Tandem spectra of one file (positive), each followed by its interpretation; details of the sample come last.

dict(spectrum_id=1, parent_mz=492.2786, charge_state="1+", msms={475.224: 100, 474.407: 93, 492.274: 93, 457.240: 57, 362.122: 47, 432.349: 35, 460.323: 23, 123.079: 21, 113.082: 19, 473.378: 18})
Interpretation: Composition C23H42NO10+; not identified further. This scan alone may not settle the call. Retention time: 3.1 min.

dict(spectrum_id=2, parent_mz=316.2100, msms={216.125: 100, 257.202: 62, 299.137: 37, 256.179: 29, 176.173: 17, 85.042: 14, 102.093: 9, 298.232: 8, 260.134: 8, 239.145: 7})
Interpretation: Tentative composition C16H30NO5+. This scan alone may not settle the call. Retention time: 3.1 min.

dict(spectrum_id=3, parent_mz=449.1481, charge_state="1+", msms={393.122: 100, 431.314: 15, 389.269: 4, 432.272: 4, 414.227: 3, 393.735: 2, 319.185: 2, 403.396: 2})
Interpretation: Tentative formulas, best first: C28H21N2O4+, score 0.13. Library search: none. Retention time: 3.2 min.

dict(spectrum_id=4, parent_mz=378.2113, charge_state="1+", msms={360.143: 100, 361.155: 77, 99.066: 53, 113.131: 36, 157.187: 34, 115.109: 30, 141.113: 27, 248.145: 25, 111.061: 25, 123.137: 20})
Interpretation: Tentative composition C17H32NO8+. This scan alone may not settle the call. Much of the strong signal is not assigned to this ion. Retention time: 3.3 min.

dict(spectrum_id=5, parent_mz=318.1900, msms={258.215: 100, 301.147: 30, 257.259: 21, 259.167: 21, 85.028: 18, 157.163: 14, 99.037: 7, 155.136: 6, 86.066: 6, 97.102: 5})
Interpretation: Composition C15H28NO6+; not identified further. This scan alone may not settle the call. Retention time: 3.4 min.

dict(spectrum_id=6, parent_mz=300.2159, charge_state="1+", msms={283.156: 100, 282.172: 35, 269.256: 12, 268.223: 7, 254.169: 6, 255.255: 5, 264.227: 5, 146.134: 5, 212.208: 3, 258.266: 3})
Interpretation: Tentative composition C16H30NO4+. This scan alone may not settle the call. Retention time: 3.4 min.

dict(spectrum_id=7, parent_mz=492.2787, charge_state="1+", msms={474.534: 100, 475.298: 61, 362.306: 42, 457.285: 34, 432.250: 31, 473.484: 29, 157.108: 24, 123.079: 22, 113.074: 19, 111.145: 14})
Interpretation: Composition C23H42NO10+; not identified further. This scan alone may not settle the call. Retention time: 3.5 min.

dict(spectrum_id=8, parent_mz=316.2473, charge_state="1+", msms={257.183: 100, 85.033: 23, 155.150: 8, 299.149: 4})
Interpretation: Composition C17H34NO4+; not identified further. This scan alone may not settle the call. Much of the strong signal is not assigned to this ion. Retention time: 3.5 min.

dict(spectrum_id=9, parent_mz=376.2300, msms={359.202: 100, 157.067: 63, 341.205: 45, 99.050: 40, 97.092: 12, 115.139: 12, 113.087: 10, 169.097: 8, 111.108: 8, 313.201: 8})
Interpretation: Tentative composition C18H34NO7+. This scan alone may not settle the call. Retention time: 3.5 min.

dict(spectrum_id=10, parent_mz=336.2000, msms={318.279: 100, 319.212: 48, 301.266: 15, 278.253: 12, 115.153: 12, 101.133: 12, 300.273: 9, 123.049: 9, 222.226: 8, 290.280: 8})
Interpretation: Tentative composition C15H30NO7+. This scan alone may not settle the call. Much of the strong signal is not assigned to this ion. Retention time: 3.5 min.

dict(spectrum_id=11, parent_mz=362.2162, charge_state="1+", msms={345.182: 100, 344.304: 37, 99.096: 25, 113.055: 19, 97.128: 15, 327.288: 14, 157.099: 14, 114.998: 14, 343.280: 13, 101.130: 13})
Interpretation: Composition C17H32NO7+; not identified further. This scan alone may not settle the call. Much of the strong signal is not assigned to this ion. Retention time: 3.6 min.

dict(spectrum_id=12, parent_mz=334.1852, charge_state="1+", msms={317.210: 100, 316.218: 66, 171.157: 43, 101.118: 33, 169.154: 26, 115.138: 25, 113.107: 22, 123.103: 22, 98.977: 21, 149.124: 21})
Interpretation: Composition C15H28NO7+; not identified further. This scan alone may not settle the call. Much of the strong signal is not assigned to this ion. Retention time: 3.6 min.

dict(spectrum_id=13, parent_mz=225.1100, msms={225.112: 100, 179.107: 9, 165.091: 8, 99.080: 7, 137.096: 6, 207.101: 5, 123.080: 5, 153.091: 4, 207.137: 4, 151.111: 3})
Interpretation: By mass alone: 165.091 C10H13O2+, 153.091 C9H13O2+, 151.111 C10H15O+, 137.096 C9H13O+, 123.080 C8H11O+, 99.080 C6H11O+. Formula: undetermined. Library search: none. Retention time: 3.7 min.

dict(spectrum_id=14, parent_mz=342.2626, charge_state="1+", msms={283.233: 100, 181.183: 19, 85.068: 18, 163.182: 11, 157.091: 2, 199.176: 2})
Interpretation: Tentative composition C19H36NO4+. This scan alone may not settle the call. Much of the strong signal is not assigned to this ion. Retention time: 3.8 min.

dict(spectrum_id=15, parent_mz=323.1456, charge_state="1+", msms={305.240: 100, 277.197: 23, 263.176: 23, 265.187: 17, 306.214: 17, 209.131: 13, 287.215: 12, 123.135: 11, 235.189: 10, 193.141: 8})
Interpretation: Tentative composition C15H24NaO6+. This ion alone may not settle the call. Retention time: 3.8 min.

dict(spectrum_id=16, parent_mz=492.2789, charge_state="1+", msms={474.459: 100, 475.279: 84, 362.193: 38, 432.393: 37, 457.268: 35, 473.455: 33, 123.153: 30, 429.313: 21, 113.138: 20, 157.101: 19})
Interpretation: Composition C23H42NO10+; not identified further. This scan alone may not settle the call. Retention time: 3.9 min.

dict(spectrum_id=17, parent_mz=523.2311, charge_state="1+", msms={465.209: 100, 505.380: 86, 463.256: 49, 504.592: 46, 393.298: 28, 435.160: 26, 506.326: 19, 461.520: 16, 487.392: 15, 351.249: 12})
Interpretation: Tentative composition C28H36NaO8+. This scan alone may not settle the call. Much of the strong signal is not assigned to this ion. Retention time: 4.0 min.

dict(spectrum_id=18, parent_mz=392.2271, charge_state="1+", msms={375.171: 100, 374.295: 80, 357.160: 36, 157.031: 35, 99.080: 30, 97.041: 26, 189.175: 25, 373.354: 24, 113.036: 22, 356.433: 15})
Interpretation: Tentative composition C18H34NO8+. This scan alone may not settle the call. Retention time: 4.0 min.

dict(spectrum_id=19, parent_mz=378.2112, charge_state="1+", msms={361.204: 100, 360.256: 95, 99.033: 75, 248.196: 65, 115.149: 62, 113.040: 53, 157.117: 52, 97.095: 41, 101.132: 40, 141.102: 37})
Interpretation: By mass alone: 141.102 C7H13N2O+, 101.132 C7H17+. Formula: undetermined. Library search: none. Retention time: 4.1 min.

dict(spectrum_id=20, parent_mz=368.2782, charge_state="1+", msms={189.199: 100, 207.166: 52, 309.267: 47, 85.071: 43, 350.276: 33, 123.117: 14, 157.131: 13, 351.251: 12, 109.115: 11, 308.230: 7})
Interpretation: Tentative composition C21H38NO4+. Retention time: 4.1 min.

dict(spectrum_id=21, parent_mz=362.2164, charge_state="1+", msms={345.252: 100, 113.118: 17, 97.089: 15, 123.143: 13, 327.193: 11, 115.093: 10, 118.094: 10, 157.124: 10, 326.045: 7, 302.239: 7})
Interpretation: Composition C17H32NO7+; not identified further. This scan alone may not settle the call. Much of the strong signal is not assigned to this ion. Retention time: 4.1 min.

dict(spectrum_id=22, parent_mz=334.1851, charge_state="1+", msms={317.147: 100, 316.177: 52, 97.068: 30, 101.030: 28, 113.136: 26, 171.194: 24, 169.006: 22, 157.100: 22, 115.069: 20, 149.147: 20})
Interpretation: Composition C15H28NO7+; not identified further. This scan alone may not settle the call. Retention time: 4.1 min.

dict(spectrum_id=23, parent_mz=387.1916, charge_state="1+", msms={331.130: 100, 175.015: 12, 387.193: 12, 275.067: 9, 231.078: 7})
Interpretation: Precursor loses C4H8 to 331.130. Tentative formulas, best first: C19H32O6P+, score 0.57; C24H28NaO3+, score 0.09. Assuming C19H32O6P+: peaks explained: 331.130 C15H24O6P+, 275.067 C11H16O6P+, 231.078 C10H16O4P+, 175.015 C6H8O4P+. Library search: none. Retention time: 4.2 min.

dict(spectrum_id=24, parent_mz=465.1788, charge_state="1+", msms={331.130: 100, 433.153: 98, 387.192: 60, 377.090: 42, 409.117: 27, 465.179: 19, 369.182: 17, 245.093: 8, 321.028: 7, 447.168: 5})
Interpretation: Precursor loses CH4O to 433.153, C4H8 to 409.117. Tentative formulas, best first: C20H35O8P2+, score 0.68. If right, neutral C20H34O8P2, [M+H]+. Assuming C20H35O8P2+: peaks explained: 447.168 C20H33O7P2+, 433.153 C19H31O7P2+, 409.117 C16H27O8P2+, 377.090 C15H23O7P2+, 369.182 C19H30O5P+, 321.028 C11H15O7P2+, 245.093 C11H18O4P+. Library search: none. Retention time: 4.2 min.

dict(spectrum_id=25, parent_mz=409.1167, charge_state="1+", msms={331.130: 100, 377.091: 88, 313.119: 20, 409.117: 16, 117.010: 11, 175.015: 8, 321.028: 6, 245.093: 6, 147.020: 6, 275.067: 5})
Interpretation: Likely metal adduct ion. Confidence 0.80. Retention time: 4.3 min.

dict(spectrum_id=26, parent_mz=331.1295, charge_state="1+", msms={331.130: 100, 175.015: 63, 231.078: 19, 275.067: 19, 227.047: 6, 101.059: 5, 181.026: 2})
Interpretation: Tentative composition C15H24O6P+. Confidence 0.50. Retention time: 4.5 min.
Assigned peaks: 101.059 = C5H9O2+; 175.015 = C6H8O4P+; 227.047 = C10H12O4P+; 231.078 = C10H16O4P+; 275.067 = C11H16O6P+ loss of C4H8; 331.130 = C15H24O6P+ precursor
Candidates for C15H23O6P [M+H]+, with the chance of each: 0.15 CCCCOP(=O)(OCC1(CO)COC1)Oc1ccccc1 (in silico); 0.85 something else

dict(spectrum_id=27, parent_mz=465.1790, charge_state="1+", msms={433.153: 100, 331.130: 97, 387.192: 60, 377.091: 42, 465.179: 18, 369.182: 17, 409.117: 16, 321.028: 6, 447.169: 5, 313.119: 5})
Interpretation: Precursor loses CH4O to 433.153, C4H8 to 409.117. Tentative formulas, best first: C20H35O8P2+, score 0.65. If right, neutral C20H34O8P2, [M+H]+. Assuming C20H35O8P2+: peaks explained: 447.169 C20H33O7P2+, 433.153 C19H31O7P2+, 409.117 C16H27O8P2+, 377.091 C15H23O7P2+, 369.182 C19H30O5P+, 321.028 C11H15O7P2+, 313.119 C15H22O5P+. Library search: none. Retention time: 4.5 min.

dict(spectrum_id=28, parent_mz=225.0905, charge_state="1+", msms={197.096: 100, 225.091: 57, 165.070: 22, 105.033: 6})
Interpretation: Tentatively methyl 2-hydroxy-2,2-diphenylacetate, COC(=O)C(O)(c1ccccc1)c1ccccc1 (C15H14O3, [M+H-H2O]+). Confidence 0.69. Retention time: 4.5 min.
Assigned peaks: 105.033 = C7H5O+; 165.070 = C13H9+ loss of C2H4O2; 197.096 = C14H13O+ loss of CO; 225.091 = C15H13O2+ precursor
Candidates for C15H14O3 [M+H-H2O]+, with the chance of each: 0.69 methyl 2-hydroxy-2,2-diphenylacetate, COC(=O)C(O)(c1ccccc1)c1ccccc1; 0.31 something else

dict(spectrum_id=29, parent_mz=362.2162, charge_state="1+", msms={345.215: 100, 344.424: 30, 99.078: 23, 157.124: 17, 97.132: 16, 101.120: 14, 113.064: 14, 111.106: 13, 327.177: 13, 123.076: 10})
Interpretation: Composition C17H32NO7+; not identified further. This scan alone may not settle the call. Retention time: 4.6 min.

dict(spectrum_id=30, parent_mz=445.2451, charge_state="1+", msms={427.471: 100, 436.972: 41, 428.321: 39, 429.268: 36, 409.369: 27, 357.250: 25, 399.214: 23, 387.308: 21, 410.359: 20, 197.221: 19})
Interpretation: Formula: undetermined. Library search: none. Retention time: 4.6 min.

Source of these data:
Sample origin: Homo sapiens
Instrument: LTQ Velos ETD
Study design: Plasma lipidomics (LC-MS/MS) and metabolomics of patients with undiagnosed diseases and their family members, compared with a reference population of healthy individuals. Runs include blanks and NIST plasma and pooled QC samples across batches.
Method: LC-MS/MS lipidomics, positive mode
Material: blood plasma
Data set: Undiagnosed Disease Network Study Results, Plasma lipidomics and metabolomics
